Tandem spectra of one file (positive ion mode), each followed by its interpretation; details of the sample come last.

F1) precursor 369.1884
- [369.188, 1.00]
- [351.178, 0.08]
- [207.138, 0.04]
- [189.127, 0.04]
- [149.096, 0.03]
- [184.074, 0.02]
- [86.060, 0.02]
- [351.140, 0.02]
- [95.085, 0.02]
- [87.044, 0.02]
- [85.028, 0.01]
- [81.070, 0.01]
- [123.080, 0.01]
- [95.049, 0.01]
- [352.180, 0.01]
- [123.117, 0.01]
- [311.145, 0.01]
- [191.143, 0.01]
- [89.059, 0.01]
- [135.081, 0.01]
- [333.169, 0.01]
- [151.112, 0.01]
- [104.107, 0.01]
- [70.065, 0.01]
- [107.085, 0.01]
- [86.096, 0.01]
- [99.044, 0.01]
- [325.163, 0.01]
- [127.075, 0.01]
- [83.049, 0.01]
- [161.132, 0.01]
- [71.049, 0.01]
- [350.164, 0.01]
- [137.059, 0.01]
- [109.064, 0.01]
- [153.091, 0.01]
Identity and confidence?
Precursor loses H2O to 351.178. By mass alone: 161.132 C12H17+, 153.091 C9H13O2+, 151.112 C10H15O+, 149.096 C10H13O+, 135.081 C9H11O+, 127.075 C7H11O2+, 123.117 C9H15+, 123.080 C8H11O+, 109.064 C7H9O+, 107.085 C8H11+, 104.107 C5H14NO+, 99.044 C5H7O2+, 95.085 C7H11+, 95.049 C6H7O+, 89.059 C4H9O2+, 87.044 C4H7O2+, 86.096 C5H12N+, 86.060 C4H8NO+, 85.028 C4H5O2+, 83.049 C5H7O+, 81.070 C6H9+, 71.049 C4H7O+, 70.065 C4H8N+. RT 2.5 min.

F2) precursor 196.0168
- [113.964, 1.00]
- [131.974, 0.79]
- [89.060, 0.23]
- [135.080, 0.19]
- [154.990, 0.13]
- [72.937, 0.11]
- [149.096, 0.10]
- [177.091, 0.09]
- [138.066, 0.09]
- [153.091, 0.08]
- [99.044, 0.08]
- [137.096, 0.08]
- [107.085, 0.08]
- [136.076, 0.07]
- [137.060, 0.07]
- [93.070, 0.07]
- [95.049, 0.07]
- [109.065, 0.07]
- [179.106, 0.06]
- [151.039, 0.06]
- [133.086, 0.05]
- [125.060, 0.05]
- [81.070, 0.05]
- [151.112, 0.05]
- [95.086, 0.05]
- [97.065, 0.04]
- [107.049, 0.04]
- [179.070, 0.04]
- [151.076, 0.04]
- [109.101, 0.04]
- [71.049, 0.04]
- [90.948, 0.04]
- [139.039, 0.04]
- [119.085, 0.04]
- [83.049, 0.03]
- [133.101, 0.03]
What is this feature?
Probably not a sample metabolite as such: iron adduct ion, FeC6H10N3O+. (p = 0.52). RT 2.6 min.

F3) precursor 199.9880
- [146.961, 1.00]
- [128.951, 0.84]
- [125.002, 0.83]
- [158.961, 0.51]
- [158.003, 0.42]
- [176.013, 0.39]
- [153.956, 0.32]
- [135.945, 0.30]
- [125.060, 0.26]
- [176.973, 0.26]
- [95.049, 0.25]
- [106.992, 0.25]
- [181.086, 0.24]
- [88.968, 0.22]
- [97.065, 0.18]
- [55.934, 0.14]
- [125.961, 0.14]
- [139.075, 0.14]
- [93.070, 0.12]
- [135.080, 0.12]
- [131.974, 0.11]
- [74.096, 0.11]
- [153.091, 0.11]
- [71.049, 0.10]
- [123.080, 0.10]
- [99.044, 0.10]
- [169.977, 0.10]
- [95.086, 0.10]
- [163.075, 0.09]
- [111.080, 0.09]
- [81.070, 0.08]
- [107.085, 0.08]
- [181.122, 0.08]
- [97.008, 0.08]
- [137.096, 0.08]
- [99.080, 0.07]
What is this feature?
Probably not a sample metabolite as such: iron adduct ion, FeC5H8N2O3+. (p = 0.95). RT 2.5 min.

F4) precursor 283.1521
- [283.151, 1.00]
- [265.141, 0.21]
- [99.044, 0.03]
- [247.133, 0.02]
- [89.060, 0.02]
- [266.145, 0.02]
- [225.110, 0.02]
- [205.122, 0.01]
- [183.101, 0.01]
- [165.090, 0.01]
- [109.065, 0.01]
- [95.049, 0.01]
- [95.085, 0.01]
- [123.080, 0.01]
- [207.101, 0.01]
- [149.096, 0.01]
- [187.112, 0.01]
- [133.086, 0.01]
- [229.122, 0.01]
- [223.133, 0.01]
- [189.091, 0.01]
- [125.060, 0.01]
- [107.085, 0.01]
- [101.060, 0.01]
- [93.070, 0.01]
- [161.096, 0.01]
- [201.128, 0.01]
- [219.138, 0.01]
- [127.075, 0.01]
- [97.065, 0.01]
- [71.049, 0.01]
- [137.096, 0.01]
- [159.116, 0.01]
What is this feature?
Precursor loses H2O to 265.141. By mass alone: 99.044 C5H7O2+, 89.060 C4H9O2+. Formula candidates: C13H24NaO5+ 0.32. RT 2.5 min.

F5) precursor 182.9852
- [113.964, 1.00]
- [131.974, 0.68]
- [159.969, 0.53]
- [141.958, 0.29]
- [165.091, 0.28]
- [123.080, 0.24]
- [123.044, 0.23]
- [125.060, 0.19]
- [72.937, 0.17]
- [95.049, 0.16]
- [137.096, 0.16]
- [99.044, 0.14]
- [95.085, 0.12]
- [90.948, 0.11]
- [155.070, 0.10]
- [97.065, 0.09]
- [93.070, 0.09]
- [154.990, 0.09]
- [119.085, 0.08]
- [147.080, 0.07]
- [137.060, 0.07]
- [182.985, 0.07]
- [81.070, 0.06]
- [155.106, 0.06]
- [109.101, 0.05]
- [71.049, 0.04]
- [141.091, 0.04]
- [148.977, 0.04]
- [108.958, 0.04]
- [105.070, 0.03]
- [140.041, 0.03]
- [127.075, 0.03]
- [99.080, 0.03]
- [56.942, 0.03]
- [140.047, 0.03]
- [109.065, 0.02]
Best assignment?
Probably not a sample metabolite as such: iron adduct ion, FeC5H7N2O2+. This scan alone may not settle the call. (p = 0.92). RT 2.5 min.

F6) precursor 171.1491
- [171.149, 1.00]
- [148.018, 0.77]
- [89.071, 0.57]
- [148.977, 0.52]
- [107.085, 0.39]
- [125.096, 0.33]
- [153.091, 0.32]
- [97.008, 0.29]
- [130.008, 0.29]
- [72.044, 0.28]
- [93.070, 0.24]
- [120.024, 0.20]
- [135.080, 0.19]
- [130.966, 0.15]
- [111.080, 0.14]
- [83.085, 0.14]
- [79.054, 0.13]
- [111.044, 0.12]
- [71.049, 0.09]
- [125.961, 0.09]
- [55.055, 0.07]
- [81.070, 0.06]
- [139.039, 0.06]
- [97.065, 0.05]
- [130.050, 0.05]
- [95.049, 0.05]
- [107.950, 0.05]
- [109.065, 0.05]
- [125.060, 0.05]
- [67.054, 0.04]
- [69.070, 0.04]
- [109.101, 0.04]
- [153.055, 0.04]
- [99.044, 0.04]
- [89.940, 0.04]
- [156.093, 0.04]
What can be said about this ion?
Tentative composition C9H19N2O+. This scan alone may not settle the call. RT 2.5 min.

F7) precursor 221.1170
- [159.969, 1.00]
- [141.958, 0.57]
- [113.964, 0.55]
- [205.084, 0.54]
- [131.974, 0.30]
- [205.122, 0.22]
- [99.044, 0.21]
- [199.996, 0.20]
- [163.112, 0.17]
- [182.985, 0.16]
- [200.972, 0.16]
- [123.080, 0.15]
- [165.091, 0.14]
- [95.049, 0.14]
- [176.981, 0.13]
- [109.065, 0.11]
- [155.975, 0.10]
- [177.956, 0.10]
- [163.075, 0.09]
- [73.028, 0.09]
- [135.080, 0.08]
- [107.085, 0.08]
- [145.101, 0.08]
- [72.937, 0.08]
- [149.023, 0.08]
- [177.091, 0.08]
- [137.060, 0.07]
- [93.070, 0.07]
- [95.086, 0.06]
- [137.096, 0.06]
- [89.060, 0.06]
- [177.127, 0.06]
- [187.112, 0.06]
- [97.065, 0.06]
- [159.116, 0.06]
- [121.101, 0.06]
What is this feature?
Tentative composition C13H17O3+. This scan alone may not settle the call. Some main peaks are unassigned, so the spectrum may be mixed. RT 2.6 min.

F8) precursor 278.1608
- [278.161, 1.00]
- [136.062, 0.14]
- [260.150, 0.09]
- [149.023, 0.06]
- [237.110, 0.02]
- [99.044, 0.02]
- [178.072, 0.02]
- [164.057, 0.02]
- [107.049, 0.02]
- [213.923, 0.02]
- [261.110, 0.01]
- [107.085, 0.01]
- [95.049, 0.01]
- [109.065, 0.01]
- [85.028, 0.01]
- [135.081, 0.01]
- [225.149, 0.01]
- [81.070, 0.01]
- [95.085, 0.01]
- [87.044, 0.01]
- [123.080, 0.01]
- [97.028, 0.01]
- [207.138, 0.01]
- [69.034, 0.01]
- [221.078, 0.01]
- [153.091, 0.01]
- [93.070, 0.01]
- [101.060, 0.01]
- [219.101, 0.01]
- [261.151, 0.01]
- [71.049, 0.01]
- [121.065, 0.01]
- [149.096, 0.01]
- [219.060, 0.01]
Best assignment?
Tentative composition C12H24NO6+. This scan alone may not settle the call. RT 2.4 min.

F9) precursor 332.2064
- [149.060, 1.00] (C9H9O2+)
- [163.039, 0.25] (C9H7O3+)
- [228.159, 0.25] (C12H22NO3+)
- [123.044, 0.24] (C7H7O2+)
- [181.050, 0.19] (C9H9O4+)
- [165.055, 0.11] (C9H9O3+)
- [315.086, 0.08]
- [177.068, 0.08]
- [99.044, 0.08] (C5H7O2+)
- [287.082, 0.07]
- [147.044, 0.06] (C9H7O2+)
- [105.033, 0.05] (C7H5O+)
- [95.049, 0.05] (C6H7O+)
- [85.028, 0.04] (C4H5O2+)
- [139.039, 0.04] (C7H7O3+)
- [86.096, 0.04]
- [229.163, 0.04]
- [297.133, 0.04]
- [251.128, 0.04]
- [308.900, 0.04]
- [150.063, 0.04]
- [125.096, 0.04]
- [72.081, 0.04]
- [137.060, 0.03]
- [269.138, 0.03]
- [113.060, 0.03]
- [109.065, 0.03]
- [279.123, 0.03]
- [153.091, 0.03]
- [181.086, 0.02]
- [74.096, 0.02]
- [111.081, 0.02]
- [291.121, 0.02]
Which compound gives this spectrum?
Tentative composition C16H30NO6+. This scan alone may not settle the call. (p = 0.74). RT 2.5 min.

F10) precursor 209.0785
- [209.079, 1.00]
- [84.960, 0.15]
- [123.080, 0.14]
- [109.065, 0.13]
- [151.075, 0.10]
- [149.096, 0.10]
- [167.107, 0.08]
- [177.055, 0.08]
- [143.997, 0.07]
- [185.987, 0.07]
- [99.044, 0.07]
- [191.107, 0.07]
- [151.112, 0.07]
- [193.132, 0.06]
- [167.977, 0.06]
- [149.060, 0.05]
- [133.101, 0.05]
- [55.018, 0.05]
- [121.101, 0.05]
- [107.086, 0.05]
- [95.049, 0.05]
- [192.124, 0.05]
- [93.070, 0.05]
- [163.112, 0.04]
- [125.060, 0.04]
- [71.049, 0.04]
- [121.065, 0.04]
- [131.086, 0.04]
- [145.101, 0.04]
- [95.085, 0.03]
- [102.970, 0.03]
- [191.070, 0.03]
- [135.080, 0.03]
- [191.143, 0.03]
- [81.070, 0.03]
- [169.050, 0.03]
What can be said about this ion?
The ion is C9H14NaO4+. Another ion of the same compound would help confirm this. RT 2.5 min.

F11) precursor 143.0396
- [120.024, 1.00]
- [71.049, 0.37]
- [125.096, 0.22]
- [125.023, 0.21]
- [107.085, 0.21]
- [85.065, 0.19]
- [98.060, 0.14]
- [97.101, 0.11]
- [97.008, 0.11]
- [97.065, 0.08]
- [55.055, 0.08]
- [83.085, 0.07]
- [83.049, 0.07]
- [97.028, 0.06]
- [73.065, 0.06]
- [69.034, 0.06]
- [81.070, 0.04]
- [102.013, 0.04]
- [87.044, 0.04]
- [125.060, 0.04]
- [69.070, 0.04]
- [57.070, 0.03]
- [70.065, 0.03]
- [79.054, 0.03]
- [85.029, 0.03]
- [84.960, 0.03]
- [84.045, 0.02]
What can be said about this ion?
By mass alone: 98.060 C5H8NO+, 97.065 C6H9O+, 83.049 C5H7O+, 71.049 C4H7O+, 69.034 C4H5O+. RT 2.5 min.

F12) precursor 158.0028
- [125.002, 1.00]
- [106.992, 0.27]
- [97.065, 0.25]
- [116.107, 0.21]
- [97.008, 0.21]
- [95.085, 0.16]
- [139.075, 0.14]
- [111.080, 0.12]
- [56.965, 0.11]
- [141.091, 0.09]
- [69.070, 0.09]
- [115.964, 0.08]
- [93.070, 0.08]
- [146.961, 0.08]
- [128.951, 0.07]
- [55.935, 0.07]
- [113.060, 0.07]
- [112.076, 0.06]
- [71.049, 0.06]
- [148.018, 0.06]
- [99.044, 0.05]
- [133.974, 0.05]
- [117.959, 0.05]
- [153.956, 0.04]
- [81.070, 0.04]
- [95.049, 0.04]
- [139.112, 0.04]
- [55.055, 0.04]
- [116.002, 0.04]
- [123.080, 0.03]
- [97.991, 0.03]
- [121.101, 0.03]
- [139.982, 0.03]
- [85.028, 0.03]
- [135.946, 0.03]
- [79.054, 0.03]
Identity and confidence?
Unknown. RT 2.5 min.

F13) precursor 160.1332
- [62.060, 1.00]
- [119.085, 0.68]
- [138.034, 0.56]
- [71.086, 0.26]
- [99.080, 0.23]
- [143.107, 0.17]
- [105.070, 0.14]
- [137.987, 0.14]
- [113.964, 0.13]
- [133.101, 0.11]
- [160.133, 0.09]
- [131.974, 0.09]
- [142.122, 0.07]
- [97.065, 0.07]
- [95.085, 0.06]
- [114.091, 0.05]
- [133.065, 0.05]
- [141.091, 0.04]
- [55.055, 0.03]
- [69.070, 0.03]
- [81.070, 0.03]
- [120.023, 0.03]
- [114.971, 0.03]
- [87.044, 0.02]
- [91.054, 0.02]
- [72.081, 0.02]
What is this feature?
The ion is C8H18NO2+. Some main peaks are unassigned, so the spectrum may be mixed. RT 2.6 min.

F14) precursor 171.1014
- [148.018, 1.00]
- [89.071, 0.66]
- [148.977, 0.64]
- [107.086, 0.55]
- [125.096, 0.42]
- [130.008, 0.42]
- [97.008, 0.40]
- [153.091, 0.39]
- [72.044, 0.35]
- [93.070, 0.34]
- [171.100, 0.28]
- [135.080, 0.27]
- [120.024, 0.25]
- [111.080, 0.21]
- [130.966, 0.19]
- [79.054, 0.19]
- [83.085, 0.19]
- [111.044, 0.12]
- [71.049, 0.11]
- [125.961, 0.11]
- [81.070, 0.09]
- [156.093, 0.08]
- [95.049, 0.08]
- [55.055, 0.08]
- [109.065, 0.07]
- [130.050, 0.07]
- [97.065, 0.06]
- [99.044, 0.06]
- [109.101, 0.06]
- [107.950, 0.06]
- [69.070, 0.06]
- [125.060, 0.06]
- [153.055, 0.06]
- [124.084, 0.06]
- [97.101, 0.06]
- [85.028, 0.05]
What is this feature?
C9H15O3+; most likely C9H14O3 as [M+H]+. No structure assigned. RT 2.4 min.

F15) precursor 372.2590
- [327.201, 1.00] (C14H31O8+)
- [89.060, 0.81] (C4H9O2+)
- [133.086, 0.78] (C6H13O3+)
- [177.112, 0.24] (C8H17O4+)
- [372.260, 0.17] (C16H38NO8+ precursor)
- [103.039, 0.11] (C4H7O3+)
- [328.205, 0.09]
- [210.148, 0.07]
- [239.149, 0.05] (C10H23O6+)
- [221.139, 0.05]
- [107.070, 0.04]
- [87.044, 0.04]
- [283.176, 0.04]
- [86.096, 0.03]
- [72.081, 0.03]
- [354.239, 0.03]
- [279.143, 0.03]
- [134.089, 0.02]
- [84.044, 0.02]
- [109.065, 0.02]
- [99.044, 0.02]
What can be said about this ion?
C16H38NO8+; most likely C16H34O8 as [M+NH4]+. No structure assigned. (p = 0.87). RT 2.5 min.
Candidates for C16H34O8 [M+NH4]+, with the chance of each: CCOCCOCCOCCOCCOCCOCCOCCO 30%; CCC(O)COCCOCCOCCOCCOCCOCCO 5%; something else 65%

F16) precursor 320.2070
- [279.120, 1.00]
- [267.159, 0.98] (C15H23O4+)
- [249.149, 0.56] (C15H21O3+)
- [209.117, 0.56] (C12H17O3+)
- [99.044, 0.37] (C5H7O2+)
- [109.065, 0.35] (C7H9O+)
- [111.081, 0.31] (C7H11O+)
- [177.054, 0.26]
- [95.049, 0.26] (C6H7O+)
- [123.080, 0.25] (C8H11O+)
- [303.119, 0.23]
- [149.096, 0.23] (C10H13O+)
- [127.075, 0.23] (C7H11O2+)
- [101.060, 0.22] (C5H9O2+)
- [95.085, 0.22] (C7H11+)
- [97.065, 0.21] (C6H9O+)
- [189.127, 0.20] (C13H17O+)
- [167.106, 0.19] (C10H15O2+)
- [207.138, 0.19] (C13H19O2+)
- [191.107, 0.19] (C12H15O2+)
- [151.039, 0.18] (C8H7O3+)
- [263.089, 0.18]
- [125.060, 0.18] (C7H9O2+)
- [141.091, 0.18] (C8H13O2+)
- [165.091, 0.17] (C10H13O2+)
- [113.060, 0.17] (C6H9O2+)
- [93.070, 0.17] (C7H9+)
- [119.086, 0.16] (C9H11+)
- [72.081, 0.16]
- [83.049, 0.15] (C5H7O+)
- [285.170, 0.15] (C15H25O5+)
- [151.075, 0.15] (C9H11O2+)
- [107.085, 0.15] (C8H11+)
- [167.070, 0.14] (C9H11O3+)
- [239.128, 0.14] (C13H19O4+)
- [257.030, 0.14]
Which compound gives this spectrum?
C15H30NO6+; most likely C15H26O6 as [M+NH4]+. No structure assigned. (p = 0.74). RT 2.5 min.

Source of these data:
Source given for the study: built environment
Mass spectrometer: Q Exactive
Sample metadata: surface location: conference_room_table; method: C18 positive ESI Q Exactive Plus; setting: research building; material: wood surface swab; extract: 50% ethanol
Study: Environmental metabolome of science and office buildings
Tags: built environment
